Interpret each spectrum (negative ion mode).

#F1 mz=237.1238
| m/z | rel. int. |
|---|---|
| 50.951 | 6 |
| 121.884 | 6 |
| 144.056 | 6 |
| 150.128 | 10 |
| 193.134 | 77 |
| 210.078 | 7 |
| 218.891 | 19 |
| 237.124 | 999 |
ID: Tentative composition C12H17N2O3-. Retention time: 0.1 min. Collision energy 35.

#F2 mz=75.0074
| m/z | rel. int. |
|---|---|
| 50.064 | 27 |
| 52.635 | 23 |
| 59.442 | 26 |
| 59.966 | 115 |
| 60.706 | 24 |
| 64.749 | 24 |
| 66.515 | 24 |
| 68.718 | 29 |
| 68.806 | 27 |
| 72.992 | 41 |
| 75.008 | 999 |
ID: Reads as inorganic or metal-containing ion. This scan alone may not settle the call. Confidence 0.78. Retention time: 0.0 min. Collision energy 35.

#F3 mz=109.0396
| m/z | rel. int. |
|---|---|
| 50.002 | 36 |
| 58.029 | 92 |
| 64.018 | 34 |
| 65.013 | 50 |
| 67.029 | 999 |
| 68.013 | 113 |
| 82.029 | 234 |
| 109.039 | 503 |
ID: Losses from the precursor: HCN to 82.029, C2H2O to 67.029. No confident formula. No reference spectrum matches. Retention time: 0.0 min. Collision energy 35.

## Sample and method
Mass spectrometer: Q Exactive
Method: HILIC negative mode DDA
Run type: pooled QC
Run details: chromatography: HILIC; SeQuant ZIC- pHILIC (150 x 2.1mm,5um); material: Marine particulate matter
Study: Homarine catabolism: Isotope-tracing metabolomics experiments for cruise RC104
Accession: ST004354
